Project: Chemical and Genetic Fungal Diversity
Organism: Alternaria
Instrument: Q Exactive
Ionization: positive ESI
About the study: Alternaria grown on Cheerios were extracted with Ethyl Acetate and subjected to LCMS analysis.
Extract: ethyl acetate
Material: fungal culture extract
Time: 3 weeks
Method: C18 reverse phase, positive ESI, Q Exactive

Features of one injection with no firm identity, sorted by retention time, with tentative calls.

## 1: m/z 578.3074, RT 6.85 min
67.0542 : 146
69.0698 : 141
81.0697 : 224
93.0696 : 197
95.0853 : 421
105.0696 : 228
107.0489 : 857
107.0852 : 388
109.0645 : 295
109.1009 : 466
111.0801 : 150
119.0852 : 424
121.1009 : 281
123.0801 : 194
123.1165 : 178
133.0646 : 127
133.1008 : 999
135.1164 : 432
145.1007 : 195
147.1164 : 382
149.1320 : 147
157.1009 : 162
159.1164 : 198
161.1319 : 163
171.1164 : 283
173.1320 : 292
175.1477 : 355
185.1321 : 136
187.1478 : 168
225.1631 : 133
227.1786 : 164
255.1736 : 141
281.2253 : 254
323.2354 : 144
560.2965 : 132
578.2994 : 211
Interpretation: Mass differences fit H2O to 560.2965. Formula candidates: C27H49NO10P+ 0.71; C34H44NO7+ 0.19. The first would be C27H48NO10P as [M+H]+. Assuming C27H49NO10P+: fragments: 560.2965 C27H47NO9P+, 281.2253 C21H29+, 255.1736 C18H23O+, 227.1786 C17H23+, 225.1631 C17H21+, 187.1478 C14H19+, 185.1321 C14H17+, 175.1477 C13H19+, 173.1320 C13H17+, 171.1164 C13H15+, 161.1319 C12H17+, 159.1164 C12H15+, 157.1009 C12H13+, 149.1320 C11H17+, 145.1007 C11H13+, 135.1164 C10H15+, 133.0646 C9H9O+, 123.1165 C9H15+, 123.0801 C8H11O+, 119.0852 C9H11+, 111.0801 C7H11O+, 109.1009 C8H13+, 109.0645 C7H9O+, 107.0852 C8H11+, 107.0489 C7H7O+, 105.0696 C8H9+, 95.0853 C7H11+, 93.0696 C7H9+, 81.0697 C6H9+, 69.0698 C5H9+, 67.0542 C5H7+. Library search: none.

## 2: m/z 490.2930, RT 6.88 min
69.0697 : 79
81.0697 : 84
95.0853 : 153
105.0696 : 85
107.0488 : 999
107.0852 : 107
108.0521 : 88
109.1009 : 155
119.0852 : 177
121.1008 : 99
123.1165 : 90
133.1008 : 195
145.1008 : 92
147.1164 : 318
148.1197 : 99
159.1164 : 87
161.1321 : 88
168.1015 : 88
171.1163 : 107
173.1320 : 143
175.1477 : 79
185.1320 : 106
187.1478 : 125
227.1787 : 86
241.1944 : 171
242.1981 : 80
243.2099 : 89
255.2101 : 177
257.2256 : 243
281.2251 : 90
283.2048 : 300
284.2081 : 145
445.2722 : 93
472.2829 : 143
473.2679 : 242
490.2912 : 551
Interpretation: Likely formula C31H39NO4 ([M+H]+, ion C31H40NO4+).
Peaks: m/z 490.2912 C31H40NO4+ (precursor); m/z 473.2679 C31H37O4+ (NH3 lost); m/z 472.2829 C31H38NO3+ (H2O lost); m/z 445.2722 C30H37O3+ (CH3NO lost); m/z 283.2048 C20H27O+; m/z 281.2251 C21H29+; m/z 257.2256 C19H29+; m/z 255.2101 C19H27+; m/z 243.2099 C18H27+; m/z 241.1944 C18H25+; m/z 227.1787 C17H23+; m/z 187.1478 C14H19+; m/z 185.1320 C14H17+; m/z 175.1477 C13H19+; m/z 173.1320 C13H17+; m/z 171.1163 C13H15+; m/z 168.1015 C9H14NO2+; m/z 161.1321 C12H17+; m/z 159.1164 C12H15+; m/z 145.1008 C11H13+; m/z 123.1165 C9H15+; m/z 119.0852 C9H11+; m/z 109.1009 C8H13+; m/z 107.0852 C8H11+; m/z 107.0488 C7H7O+; m/z 105.0696 C8H9+; m/z 95.0853 C7H11+; m/z 81.0697 C6H9+; m/z 69.0697 C5H9+
Candidates for C31H39NO4 [M+H]+, with the chance of each: Pyrrocidine B, C=CC1C=C(C)C2C3C(Oc4ccc(cc4)CC4(O)CC(C(=O)N4)C(=O)C13)C1C(C)CC(C)CC21C 17%; something else 83%

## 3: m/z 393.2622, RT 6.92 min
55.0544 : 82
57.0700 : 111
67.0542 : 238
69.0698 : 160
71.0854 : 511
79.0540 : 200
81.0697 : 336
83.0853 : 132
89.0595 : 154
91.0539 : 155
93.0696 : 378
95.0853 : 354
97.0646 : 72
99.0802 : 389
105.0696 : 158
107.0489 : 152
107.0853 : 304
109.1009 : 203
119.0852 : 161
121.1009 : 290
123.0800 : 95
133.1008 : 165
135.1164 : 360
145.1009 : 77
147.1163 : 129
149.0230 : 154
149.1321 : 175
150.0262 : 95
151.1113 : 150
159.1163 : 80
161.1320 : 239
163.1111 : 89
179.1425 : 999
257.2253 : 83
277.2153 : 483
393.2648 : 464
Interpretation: Best ion formula, uncertain: C23H37O5+.
Peaks: m/z 393.2648 C23H37O5+ (precursor); m/z 277.2153 C18H29O2+ (C5H8O3 lost); m/z 257.2253 C19H29+ (C4H8O5 lost); m/z 179.1425 C12H19O+; m/z 163.1111 C11H15O+; m/z 161.1320 C12H17+; m/z 159.1163 C12H15+; m/z 151.1113 C10H15O+; m/z 149.1321 C11H17+; m/z 149.0230 C8H5O3+; m/z 145.1009 C11H13+; m/z 135.1164 C10H15+; m/z 123.0800 C8H11O+; m/z 119.0852 C9H11+; m/z 109.1009 C8H13+; m/z 107.0853 C8H11+; m/z 107.0489 C7H7O+; m/z 105.0696 C8H9+; m/z 99.0802 C6H11O+; m/z 97.0646 C6H9O+; m/z 95.0853 C7H11+; m/z 93.0696 C7H9+; m/z 91.0539 C7H7+; m/z 83.0853 C6H11+; m/z 81.0697 C6H9+; m/z 79.0540 C6H7+; m/z 71.0854 C5H11+; m/z 69.0698 C5H9+; m/z 67.0542 C5H7+; m/z 57.0700 C4H9+; m/z 55.0544 C4H7+

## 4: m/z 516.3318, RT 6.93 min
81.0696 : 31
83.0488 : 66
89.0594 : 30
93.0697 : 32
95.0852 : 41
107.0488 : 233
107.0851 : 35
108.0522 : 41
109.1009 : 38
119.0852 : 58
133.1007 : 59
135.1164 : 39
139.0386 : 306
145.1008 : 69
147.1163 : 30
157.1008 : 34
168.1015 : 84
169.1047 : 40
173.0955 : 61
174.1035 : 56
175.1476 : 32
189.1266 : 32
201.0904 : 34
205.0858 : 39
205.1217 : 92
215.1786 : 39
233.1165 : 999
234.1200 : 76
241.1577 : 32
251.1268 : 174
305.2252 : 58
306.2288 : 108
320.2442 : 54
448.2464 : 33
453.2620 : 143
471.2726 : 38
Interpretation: Fragments with one fitting formula: 145.1008 C11H13+, 139.0386 C7H7O3+, 119.0852 C9H11+, 107.0488 C7H7O+, 83.0488 C5H7O+. Formula: undetermined. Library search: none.

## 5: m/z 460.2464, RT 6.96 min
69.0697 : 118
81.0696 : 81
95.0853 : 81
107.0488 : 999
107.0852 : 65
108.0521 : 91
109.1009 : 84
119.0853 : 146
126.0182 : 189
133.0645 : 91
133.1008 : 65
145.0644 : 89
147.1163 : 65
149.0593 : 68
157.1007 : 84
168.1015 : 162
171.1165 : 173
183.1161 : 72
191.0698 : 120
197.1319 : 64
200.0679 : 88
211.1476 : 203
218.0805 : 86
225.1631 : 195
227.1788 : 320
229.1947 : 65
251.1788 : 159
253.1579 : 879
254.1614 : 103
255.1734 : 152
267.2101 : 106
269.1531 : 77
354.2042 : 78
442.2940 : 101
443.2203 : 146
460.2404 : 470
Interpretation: Likely formula C29H33NO4 ([M+H]+, ion C29H34NO4+).
Peaks: m/z 443.2203 C29H31O4+ (NH3 lost); m/z 354.2042 C22H28NO3+ (C7H6O lost); m/z 269.1531 C18H21O2+ (C11H13NO2 lost); m/z 267.2101 C20H27+ (C9H7NO4 lost); m/z 255.1734 C18H23O+; m/z 253.1579 C18H21O+; m/z 251.1788 C19H23+; m/z 229.1947 C17H25+; m/z 227.1788 C17H23+; m/z 225.1631 C17H21+; m/z 218.0805 C12H12NO3+; m/z 211.1476 C16H19+; m/z 197.1319 C15H17+; m/z 191.0698 C11H11O3+; m/z 183.1161 C14H15+; m/z 171.1165 C13H15+; m/z 168.1015 C9H14NO2+; m/z 157.1007 C12H13+; m/z 149.0593 C9H9O2+; m/z 145.0644 C10H9O+; m/z 133.0645 C9H9O+; m/z 126.0182 C5H4NO3+; m/z 119.0853 C9H11+; m/z 109.1009 C8H13+; m/z 107.0852 C8H11+; m/z 107.0488 C7H7O+; m/z 95.0853 C7H11+; m/z 81.0696 C6H9+; m/z 69.0697 C5H9+

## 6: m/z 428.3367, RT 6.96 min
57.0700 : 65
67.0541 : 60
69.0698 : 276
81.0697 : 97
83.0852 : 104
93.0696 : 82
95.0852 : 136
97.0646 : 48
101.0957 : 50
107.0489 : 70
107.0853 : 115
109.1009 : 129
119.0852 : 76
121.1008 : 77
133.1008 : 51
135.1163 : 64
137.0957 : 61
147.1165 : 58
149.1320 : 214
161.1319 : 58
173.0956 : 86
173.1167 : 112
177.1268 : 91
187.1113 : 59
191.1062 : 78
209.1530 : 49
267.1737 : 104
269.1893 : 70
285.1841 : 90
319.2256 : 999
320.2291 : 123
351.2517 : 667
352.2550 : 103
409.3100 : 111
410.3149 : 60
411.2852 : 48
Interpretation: Fragments with one fitting formula: 173.1167 C9H17O3+, 161.1319 C12H17+, 149.1320 C11H17+, 137.0957 C9H13O+, 135.1163 C10H15+, 119.0852 C9H11+, 109.1009 C8H13+, 107.0853 C8H11+, 107.0489 C7H7O+, 95.0852 C7H11+, 93.0696 C7H9+, 83.0852 C6H11+, 81.0697 C6H9+, 69.0698 C5H9+, 67.0541 C5H7+, 57.0700 C4H9+. Formula candidates: C24H46NO5+ 0.13. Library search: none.

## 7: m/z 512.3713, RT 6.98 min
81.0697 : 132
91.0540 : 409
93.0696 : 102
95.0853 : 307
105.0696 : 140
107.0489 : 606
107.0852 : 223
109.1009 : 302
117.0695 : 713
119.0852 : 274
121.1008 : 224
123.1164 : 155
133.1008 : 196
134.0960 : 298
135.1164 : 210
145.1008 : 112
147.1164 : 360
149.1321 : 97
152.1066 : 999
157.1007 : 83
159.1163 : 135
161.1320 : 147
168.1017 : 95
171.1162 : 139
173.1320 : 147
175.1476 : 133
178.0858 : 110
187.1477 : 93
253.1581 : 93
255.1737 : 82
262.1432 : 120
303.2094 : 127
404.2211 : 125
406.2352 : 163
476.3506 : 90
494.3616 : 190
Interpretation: Likely formula C32H49NO4 ([M+H]+, ion C32H50NO4+).
Peaks: m/z 494.3616 C32H48NO3+ (H2O lost); m/z 476.3506 C32H46NO2+ (2 H2O lost); m/z 262.1432 C15H20NO3+; m/z 255.1737 C18H23O+; m/z 253.1581 C18H21O+; m/z 187.1477 C14H19+; m/z 178.0858 C10H12NO2+; m/z 175.1476 C13H19+; m/z 173.1320 C13H17+; m/z 171.1162 C13H15+; m/z 168.1017 C9H14NO2+; m/z 161.1320 C12H17+; m/z 159.1163 C12H15+; m/z 157.1007 C12H13+; m/z 152.1066 C9H14NO+; m/z 149.1321 C11H17+; m/z 145.1008 C11H13+; m/z 135.1164 C10H15+; m/z 134.0960 C9H12N+; m/z 123.1164 C9H15+; m/z 119.0852 C9H11+; m/z 117.0695 C9H9+; m/z 109.1009 C8H13+; m/z 107.0852 C8H11+; m/z 107.0489 C7H7O+; m/z 105.0696 C8H9+; m/z 95.0853 C7H11+; m/z 93.0696 C7H9+; m/z 91.0540 C7H7+; m/z 81.0697 C6H9+

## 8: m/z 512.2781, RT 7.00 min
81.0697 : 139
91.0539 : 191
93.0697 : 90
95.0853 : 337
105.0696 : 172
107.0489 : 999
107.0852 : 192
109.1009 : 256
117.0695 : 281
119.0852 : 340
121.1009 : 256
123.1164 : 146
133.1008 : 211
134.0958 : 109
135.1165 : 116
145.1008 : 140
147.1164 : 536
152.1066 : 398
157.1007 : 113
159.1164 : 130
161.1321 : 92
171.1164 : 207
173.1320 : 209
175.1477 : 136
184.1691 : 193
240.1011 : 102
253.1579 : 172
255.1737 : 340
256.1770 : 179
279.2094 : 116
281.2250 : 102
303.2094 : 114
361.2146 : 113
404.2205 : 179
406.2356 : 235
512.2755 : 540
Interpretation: Best ion formula, uncertain: C33H38NO4+. Possibly formed in the source.
Peaks: m/z 512.2755 C33H38NO4+ (precursor); m/z 406.2356 C26H32NO3+ (C7H6O lost); m/z 404.2205 C26H30NO3+ (C7H8O lost); m/z 361.2146 C25H29O2+ (C8H9NO2 lost); m/z 303.2094 C23H27+; m/z 281.2250 C21H29+; m/z 279.2094 C21H27+; m/z 255.1737 C18H23O+; m/z 253.1579 C18H21O+; m/z 240.1011 C15H14NO2+; m/z 184.1691 C11H22NO+; m/z 175.1477 C13H19+; m/z 173.1320 C13H17+; m/z 171.1164 C13H15+; m/z 161.1321 C12H17+; m/z 159.1164 C12H15+; m/z 157.1007 C12H13+; m/z 152.1066 C9H14NO+; m/z 145.1008 C11H13+; m/z 135.1165 C10H15+; m/z 134.0958 C9H12N+; m/z 123.1164 C9H15+; m/z 119.0852 C9H11+; m/z 117.0695 C9H9+; m/z 109.1009 C8H13+; m/z 107.0852 C8H11+; m/z 107.0489 C7H7O+; m/z 105.0696 C8H9+; m/z 95.0853 C7H11+; m/z 93.0697 C7H9+; m/z 91.0539 C7H7+; m/z 81.0697 C6H9+

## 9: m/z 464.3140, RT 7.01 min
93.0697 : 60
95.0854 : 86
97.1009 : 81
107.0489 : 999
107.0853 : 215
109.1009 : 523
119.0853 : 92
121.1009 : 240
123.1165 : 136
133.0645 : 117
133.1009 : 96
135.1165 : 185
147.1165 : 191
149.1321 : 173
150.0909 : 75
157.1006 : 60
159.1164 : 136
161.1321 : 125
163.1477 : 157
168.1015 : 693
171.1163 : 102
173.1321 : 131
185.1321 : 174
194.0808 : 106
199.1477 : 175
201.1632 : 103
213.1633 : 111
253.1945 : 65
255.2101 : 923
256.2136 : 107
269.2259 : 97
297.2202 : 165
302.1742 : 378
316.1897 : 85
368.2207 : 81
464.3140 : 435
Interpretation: Best ion formula, uncertain: C30H42NO3+.
Peaks: m/z 464.3140 C30H42NO3+ (precursor); m/z 368.2207 C23H30NO3+ (C7H12 lost); m/z 316.1897 C19H26NO3+ (C11H16 lost); m/z 302.1742 C18H24NO3+ (C12H18 lost); m/z 297.2202 C21H29O+ (C9H13NO2 lost); m/z 269.2259 C20H29+ (C10H13NO3 lost); m/z 255.2101 C19H27+; m/z 253.1945 C19H25+; m/z 213.1633 C16H21+; m/z 201.1632 C15H21+; m/z 199.1477 C15H19+; m/z 194.0808 C10H12NO3+; m/z 185.1321 C14H17+; m/z 173.1321 C13H17+; m/z 171.1163 C13H15+; m/z 168.1015 C9H14NO2+; m/z 163.1477 C12H19+; m/z 161.1321 C12H17+; m/z 159.1164 C12H15+; m/z 157.1006 C12H13+; m/z 150.0909 C9H12NO+; m/z 149.1321 C11H17+; m/z 135.1165 C10H15+; m/z 133.0645 C9H9O+; m/z 123.1165 C9H15+; m/z 119.0853 C9H11+; m/z 109.1009 C8H13+; m/z 107.0853 C8H11+; m/z 107.0489 C7H7O+; m/z 97.1009 C7H13+; m/z 95.0854 C7H11+; m/z 93.0697 C7H9+

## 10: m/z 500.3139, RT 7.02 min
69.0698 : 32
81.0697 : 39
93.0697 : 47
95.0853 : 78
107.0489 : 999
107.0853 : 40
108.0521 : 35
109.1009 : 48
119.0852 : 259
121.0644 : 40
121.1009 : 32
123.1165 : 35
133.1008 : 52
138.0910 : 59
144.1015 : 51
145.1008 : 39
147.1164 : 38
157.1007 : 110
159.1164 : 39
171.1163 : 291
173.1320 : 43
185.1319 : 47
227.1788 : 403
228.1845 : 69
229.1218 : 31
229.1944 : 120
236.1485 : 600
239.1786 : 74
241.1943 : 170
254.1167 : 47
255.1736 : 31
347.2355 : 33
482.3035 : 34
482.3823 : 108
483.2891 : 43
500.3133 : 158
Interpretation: Fragments with one fitting formula: 171.1163 C13H15+, 157.1007 C12H13+, 144.1015 C7H14NO2+, 138.0910 C8H12NO+, 119.0852 C9H11+, 107.0489 C7H7O+, 95.0853 C7H11+. Formula candidates: C25H46N3O5S+ 0.45. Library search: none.

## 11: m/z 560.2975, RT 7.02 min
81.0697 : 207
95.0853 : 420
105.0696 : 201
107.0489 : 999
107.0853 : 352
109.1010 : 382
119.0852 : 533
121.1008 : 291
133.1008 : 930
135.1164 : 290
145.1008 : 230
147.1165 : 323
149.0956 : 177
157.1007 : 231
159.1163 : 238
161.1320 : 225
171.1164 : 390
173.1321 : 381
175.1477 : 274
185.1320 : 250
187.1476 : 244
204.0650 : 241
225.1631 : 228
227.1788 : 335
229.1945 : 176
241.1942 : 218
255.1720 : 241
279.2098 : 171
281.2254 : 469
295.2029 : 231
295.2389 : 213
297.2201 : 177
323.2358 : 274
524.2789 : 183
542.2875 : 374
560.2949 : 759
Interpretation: Mass differences fit H2O to 542.2875. Formula candidates: C27H47NO9P+ 0.52; C34H42NO6+ 0.32. The first would be C27H46NO9P as [M+H]+. Assuming C27H47NO9P+: assigned ions: 542.2875 C27H45NO8P+, 297.2201 C21H29O+, 295.2389 C15H36O3P+, 295.2029 C14H32O4P+, 281.2254 C21H29+, 279.2098 C21H27+, 255.1720 C11H28O4P+, 241.1942 C18H25+, 229.1945 C17H25+, 227.1788 C17H23+, 225.1631 C17H21+, 204.0650 C11H10NO3+, 187.1476 C14H19+, 185.1320 C14H17+, 175.1477 C13H19+, 173.1321 C13H17+, 171.1164 C13H15+, 161.1320 C12H17+, 159.1163 C12H15+, 157.1007 C12H13+, 149.0956 C10H13O+, 145.1008 C11H13+, 135.1164 C10H15+, 119.0852 C9H11+, 109.1010 C8H13+, 107.0853 C8H11+, 107.0489 C7H7O+, 105.0696 C8H9+, 95.0853 C7H11+, 81.0697 C6H9+. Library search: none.

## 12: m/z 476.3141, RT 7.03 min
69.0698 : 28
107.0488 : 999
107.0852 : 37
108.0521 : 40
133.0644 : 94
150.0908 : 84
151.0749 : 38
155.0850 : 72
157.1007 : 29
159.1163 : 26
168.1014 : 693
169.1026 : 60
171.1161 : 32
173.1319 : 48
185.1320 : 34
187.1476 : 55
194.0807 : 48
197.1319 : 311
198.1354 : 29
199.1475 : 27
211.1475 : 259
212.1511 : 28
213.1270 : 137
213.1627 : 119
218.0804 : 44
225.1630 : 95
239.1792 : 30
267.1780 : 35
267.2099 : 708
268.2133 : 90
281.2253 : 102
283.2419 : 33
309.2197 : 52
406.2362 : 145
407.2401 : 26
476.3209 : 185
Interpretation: Best ion formula, uncertain: C31H42NO3+. This ion alone may not settle the call.
Peaks: m/z 406.2362 C26H32NO3+ (C5H10 lost); m/z 309.2197 C22H29O+ (C9H13NO2 lost); m/z 281.2253 C21H29+ (C10H13NO3 lost); m/z 267.2099 C20H27+; m/z 225.1630 C17H21+; m/z 218.0804 C12H12NO3+; m/z 213.1627 C16H21+; m/z 213.1270 C15H17O+; m/z 211.1475 C16H19+; m/z 197.1319 C15H17+; m/z 194.0807 C10H12NO3+; m/z 187.1476 C14H19+; m/z 173.1319 C13H17+; m/z 168.1014 C9H14NO2+; m/z 155.0850 C12H11+; m/z 150.0908 C9H12NO+; m/z 133.0644 C9H9O+; m/z 107.0488 C7H7O+

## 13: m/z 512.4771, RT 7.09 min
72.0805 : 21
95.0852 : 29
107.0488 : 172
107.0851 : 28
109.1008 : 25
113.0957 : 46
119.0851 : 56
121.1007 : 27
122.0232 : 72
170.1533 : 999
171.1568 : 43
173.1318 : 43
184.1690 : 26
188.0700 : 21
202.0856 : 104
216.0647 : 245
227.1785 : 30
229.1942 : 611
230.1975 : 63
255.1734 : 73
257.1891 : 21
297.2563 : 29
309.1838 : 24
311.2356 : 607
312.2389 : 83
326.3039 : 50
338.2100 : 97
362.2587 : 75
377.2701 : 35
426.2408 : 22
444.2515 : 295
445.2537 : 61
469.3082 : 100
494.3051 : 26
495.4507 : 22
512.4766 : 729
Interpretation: Fragments with one fitting formula: 170.1533 C10H20NO+, 119.0851 C9H11+, 107.0488 C7H7O+. Formula: undetermined. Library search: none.

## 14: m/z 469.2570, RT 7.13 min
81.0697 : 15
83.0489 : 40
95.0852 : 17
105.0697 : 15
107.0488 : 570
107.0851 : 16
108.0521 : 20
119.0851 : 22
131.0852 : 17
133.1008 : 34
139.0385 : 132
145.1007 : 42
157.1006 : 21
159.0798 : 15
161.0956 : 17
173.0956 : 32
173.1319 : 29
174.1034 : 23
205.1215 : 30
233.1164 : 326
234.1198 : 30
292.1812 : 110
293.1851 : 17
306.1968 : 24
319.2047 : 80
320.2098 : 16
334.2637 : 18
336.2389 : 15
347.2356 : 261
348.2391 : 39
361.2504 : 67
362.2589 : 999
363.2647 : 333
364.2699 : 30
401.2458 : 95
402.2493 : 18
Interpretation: Best ion formula, uncertain: C28H37O6+.
Peaks: m/z 362.2589 C26H34O+•; m/z 361.2504 C26H33O+ (C2H4O5 lost); m/z 347.2356 C25H31O+ (C3H6O5 lost); m/z 319.2047 C23H27O+ (C5H10O5 lost); m/z 292.1812 C21H24O+•; m/z 233.1164 C14H17O3+; m/z 145.1007 C11H13+; m/z 139.0385 C7H7O3+; m/z 107.0488 C7H7O+

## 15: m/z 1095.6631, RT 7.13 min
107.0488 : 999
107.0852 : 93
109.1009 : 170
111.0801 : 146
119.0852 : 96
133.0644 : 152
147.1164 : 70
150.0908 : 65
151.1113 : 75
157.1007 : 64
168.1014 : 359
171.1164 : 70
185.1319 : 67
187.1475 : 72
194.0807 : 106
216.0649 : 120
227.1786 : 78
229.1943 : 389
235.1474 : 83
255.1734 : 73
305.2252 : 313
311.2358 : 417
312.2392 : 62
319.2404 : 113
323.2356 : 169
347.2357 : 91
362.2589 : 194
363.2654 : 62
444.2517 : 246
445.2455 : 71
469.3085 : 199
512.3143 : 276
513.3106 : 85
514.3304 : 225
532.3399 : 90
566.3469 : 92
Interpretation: Fragments with one fitting formula: 171.1164 C13H15+, 157.1007 C12H13+, 151.1113 C10H15O+, 150.0908 C9H12NO+, 119.0852 C9H11+, 111.0801 C7H11O+, 109.1009 C8H13+, 107.0852 C8H11+, 107.0488 C7H7O+. Formula: undetermined. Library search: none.
